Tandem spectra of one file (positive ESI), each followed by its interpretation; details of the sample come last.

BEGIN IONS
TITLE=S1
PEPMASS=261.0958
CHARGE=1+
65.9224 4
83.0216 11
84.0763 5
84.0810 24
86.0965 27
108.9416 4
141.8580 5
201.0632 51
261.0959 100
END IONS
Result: Small ions: 86.0965 C5H12N+, 84.0810 C5H10N+. Commonly read as 86.0965 (leucine or isoleucine immonium), 84.0810 (lysine or pipecolate immonium), though other structures fit. No formula scored well. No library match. It comes off at 0.5 min.

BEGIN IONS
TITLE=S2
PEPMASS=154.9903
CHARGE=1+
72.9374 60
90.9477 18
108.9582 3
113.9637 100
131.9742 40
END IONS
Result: Likely inorganic or metal-containing ion. (p = 0.80). It comes off at 0.9 min.

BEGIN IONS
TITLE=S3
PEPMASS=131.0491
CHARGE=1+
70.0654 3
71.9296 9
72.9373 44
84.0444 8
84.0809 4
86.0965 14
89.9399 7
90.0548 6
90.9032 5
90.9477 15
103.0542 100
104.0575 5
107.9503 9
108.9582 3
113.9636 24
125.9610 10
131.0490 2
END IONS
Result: Neutral losses: CO to 103.0542. Small ions: 103.0542 C8H7+. No formula scored well. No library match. It comes off at 0.5 min.

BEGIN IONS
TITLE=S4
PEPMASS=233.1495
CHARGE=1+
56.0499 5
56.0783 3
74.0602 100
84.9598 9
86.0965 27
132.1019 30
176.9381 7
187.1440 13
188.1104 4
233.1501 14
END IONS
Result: C10H21N2O4+; most likely C10H20N2O4 as [M+H]+. No structure assigned. Likely class: Carboxylic acids and derivatives. (p = 0.97). It comes off at 0.6 min.
Possible structures for C10H20N2O4 [M+H]+ (probability): Threonylleucine, CC(C)CC(NC(=O)C(N)C(C)O)C(=O)O (30%); Thr-Ile, CCC(C)C(NC(=O)C(N)C(C)O)C(=O)O (10%); not listed (60%)
Annotated peaks: m/z 56.0499 C3H6N+; m/z 74.0602 C3H8NO+; m/z 86.0965 C5H12N+; m/z 132.1019 C6H14NO2+; m/z 187.1440 C9H19N2O2+ loss of CH2O2; m/z 233.1501 C10H21N2O4+ precursor

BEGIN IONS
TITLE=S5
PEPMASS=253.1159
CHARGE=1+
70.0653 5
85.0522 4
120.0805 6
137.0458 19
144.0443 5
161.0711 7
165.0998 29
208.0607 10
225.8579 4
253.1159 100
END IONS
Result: [M+Na]+ of C10H18N2O4, probably N,N'-Diacetyl-lysine, CC(=O)NCCCCC(NC(C)=O)C(=O)O. Likely class: Carboxylic acids and derivatives. This scan alone may not settle the call. (p = 0.70). It comes off at 0.5 min.
Possible structures for C10H18N2O4 [M+Na]+ (probability): N,N'-Diacetyl-lysine, CC(=O)NCCCCC(NC(C)=O)C(=O)O (70%); not listed (30%)
Annotated peaks: m/z 70.0653 C4H8N+; m/z 120.0805 C8H10N+; m/z 144.0443 C9H6NO+; m/z 161.0711 C9H9N2O+ loss of CH9NaO3; m/z 165.0998 C7H14N2NaO+ loss of C3H4O3; m/z 253.1159 C10H18N2NaO4+ precursor

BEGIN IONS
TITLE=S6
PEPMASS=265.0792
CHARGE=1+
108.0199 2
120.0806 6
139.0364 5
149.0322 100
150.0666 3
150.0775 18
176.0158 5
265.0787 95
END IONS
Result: [M+Na]+ of C10H14N2O5, probably Thymidine, Cc1cn(C2CC(O)C(CO)O2)c(=O)[nH]c1=O. Likely class: Pyrimidine nucleosides. (p = 0.80). It comes off at 0.5 min.
Possible structures for C10H14N2O5 [M+Na]+ (probability): Thymidine, Cc1cn(C2CC(O)C(CO)O2)c(=O)[nH]c1=O (80%); not listed (20%)
Annotated peaks: m/z 120.0806 C8H10N+; m/z 139.0364 C5H8NaO3+; m/z 149.0322 C5H6N2NaO2+; m/z 265.0787 C10H14N2NaO5+ precursor

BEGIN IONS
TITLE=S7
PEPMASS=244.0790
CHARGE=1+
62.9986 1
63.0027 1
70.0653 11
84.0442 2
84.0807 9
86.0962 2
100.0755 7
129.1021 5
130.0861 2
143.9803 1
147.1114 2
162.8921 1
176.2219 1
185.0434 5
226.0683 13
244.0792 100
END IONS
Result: Best ion formula, uncertain: C8H15NNaO6+. (p = 0.66). It comes off at 0.5 min.
Annotated peaks: m/z 70.0653 C4H8N+; m/z 84.0442 C4H6NO+; m/z 84.0807 C5H10N+; m/z 86.0962 C5H12N+; m/z 100.0755 C5H10NO+; m/z 130.0861 C6H12NO2+; m/z 185.0434 C8H9O5+ loss of H6NNaO; m/z 226.0683 C8H13NNaO5+ loss of H2O; m/z 244.0792 C8H15NNaO6+ precursor

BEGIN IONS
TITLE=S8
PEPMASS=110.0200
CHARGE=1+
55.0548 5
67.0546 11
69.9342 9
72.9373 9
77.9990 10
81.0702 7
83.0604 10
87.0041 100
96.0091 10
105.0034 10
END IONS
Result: Reads as magnesium adduct ion (MgC2H4N3O+). This scan alone may not settle the call. (p = 0.90). It comes off at 0.6 min.

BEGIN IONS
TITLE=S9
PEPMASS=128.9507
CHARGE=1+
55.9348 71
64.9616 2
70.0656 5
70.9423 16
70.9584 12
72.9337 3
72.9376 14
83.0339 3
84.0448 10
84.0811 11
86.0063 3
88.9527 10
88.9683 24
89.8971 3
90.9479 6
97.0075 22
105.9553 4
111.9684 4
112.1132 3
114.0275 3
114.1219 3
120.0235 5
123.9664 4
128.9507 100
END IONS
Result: Likely inorganic or metal-containing ion. (p = 0.80). It comes off at 0.9 min.

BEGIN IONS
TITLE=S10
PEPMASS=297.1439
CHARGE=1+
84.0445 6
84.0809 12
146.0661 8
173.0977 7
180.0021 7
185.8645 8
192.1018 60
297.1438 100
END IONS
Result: Best ion formula, uncertain: C14H21N2O5+. (p = 0.67). It comes off at 0.5 min.
Annotated peaks: m/z 84.0445 C4H6NO+; m/z 84.0809 C5H10N+; m/z 192.1018 C11H14NO2+; m/z 297.1438 C14H21N2O5+ precursor

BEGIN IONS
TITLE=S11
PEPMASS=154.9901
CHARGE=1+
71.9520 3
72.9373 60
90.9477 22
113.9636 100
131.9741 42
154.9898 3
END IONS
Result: Likely inorganic or metal-containing ion. (p = 0.80). It comes off at 0.6 min.

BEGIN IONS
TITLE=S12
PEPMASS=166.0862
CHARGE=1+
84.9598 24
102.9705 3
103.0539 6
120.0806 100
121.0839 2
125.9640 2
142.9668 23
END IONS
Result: [M+H]+ of C9H11NO2, probably Phenylalanine, NC(Cc1ccccc1)C(=O)O. This scan alone may not settle the call. (p = 0.81). It comes off at 0.6 min.
Possible structures for C9H11NO2 [M+H]+ (probability): Phenylalanine, NC(Cc1ccccc1)C(=O)O (81%); not listed (19%)
Annotated peaks: m/z 103.0539 C8H7+ loss of CH5NO2; m/z 120.0806 C8H10N+ phenylalanine immonium

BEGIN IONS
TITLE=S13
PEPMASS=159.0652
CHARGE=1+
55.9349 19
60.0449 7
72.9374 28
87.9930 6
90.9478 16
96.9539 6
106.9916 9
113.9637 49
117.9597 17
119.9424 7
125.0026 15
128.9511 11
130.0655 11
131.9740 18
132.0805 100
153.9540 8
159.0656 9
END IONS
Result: No formula scored well. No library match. It comes off at 0.9 min.

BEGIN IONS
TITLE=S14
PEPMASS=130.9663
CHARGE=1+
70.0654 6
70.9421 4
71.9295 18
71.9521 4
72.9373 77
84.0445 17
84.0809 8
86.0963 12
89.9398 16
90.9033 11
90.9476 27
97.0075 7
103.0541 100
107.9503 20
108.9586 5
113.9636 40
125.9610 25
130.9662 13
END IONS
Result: Reads as iron adduct ion (FeC2H5NO2+). (p = 0.97). It comes off at 0.5 min.

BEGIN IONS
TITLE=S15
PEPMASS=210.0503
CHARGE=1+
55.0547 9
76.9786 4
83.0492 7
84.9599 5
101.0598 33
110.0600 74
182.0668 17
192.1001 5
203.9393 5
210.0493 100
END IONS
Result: Small ions: 110.0600 C6H8NO+, 83.0492 C5H7O+, 55.0547 C4H7+. No formula scored well. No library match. It comes off at 0.5 min.

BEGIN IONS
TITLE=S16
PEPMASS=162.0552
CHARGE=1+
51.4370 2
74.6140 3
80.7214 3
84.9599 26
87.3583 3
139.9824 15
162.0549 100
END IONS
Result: Best ion formula, uncertain: C9H8NO2+. This scan alone may not settle the call. It comes off at 0.8 min.

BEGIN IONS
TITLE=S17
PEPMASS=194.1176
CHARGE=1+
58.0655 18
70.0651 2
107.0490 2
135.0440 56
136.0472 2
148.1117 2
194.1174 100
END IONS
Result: Tentatively (4-carboxyphenyl)methyl-trimethylazanium, C[N+](C)(C)Cc1ccc(C(=O)O)cc1 (C11H16NO2, [M]+). (p = 0.58). It comes off at 0.8 min.
Possible structures for C11H16NO2 [M]+ (probability): (4-carboxyphenyl)methyl-trimethylazanium, C[N+](C)(C)Cc1ccc(C(=O)O)cc1 (58%); (3-carboxyphenyl)methyl-trimethylazanium, C[N+](C)(C)Cc1cccc(C(=O)O)c1 (6%); not listed (36%)
Annotated peaks: m/z 58.0655 C3H8N+; m/z 135.0440 C8H7O2+ loss of C3H9N; m/z 148.1117 C10H14N+ loss of CH2O2; m/z 194.1174 C11H16NO2+ precursor

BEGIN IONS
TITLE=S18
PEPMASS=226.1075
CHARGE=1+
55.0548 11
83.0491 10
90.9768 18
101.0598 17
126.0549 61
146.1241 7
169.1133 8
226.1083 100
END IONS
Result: Best ion formula, uncertain: C11H16NO4+. (p = 0.63). It comes off at 0.9 min.
Possible structures for C11H15NO4 [M+H]+ (probability): 5-(3-hydroxy-2-methyl-4-oxo-1-pyridinyl)pentanoic acid, Cc1c(O)c(=O)ccn1CCCCC(=O)O (35%); not listed (65%)
Annotated peaks: m/z 55.0548 C4H7+; m/z 83.0491 C5H7O+; m/z 101.0598 C5H9O2+; m/z 126.0549 C6H8NO2+; m/z 226.1083 C11H16NO4+ precursor

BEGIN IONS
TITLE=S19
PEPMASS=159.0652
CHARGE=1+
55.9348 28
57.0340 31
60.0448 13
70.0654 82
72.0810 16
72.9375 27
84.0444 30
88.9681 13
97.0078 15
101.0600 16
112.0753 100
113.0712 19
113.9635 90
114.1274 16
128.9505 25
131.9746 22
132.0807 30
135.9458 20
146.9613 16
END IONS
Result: Small ions: 113.0712 C5H9N2O+, 101.0600 C5H9O2+, 84.0444 C4H6NO+, 57.0340 C3H5O+. Commonly read as 84.0444 (glutamate or glutamine fragment), though other structures fit. No formula scored well. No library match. It comes off at 0.5 min.

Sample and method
Source: Rattus norvegicus
Mass spectrometer: Q Exactive
Study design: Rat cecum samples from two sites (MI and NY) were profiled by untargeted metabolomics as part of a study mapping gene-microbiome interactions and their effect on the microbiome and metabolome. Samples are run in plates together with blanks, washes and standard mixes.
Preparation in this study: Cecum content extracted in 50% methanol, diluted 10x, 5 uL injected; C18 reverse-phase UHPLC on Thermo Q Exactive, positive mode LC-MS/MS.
This injection: material: cecum; method: C18 reverse phase, positive mode, Q Exactive; extract: 50% MeOH; setting: site NY
Data set: CMI - SEED - Cecum Metabolomics
Repository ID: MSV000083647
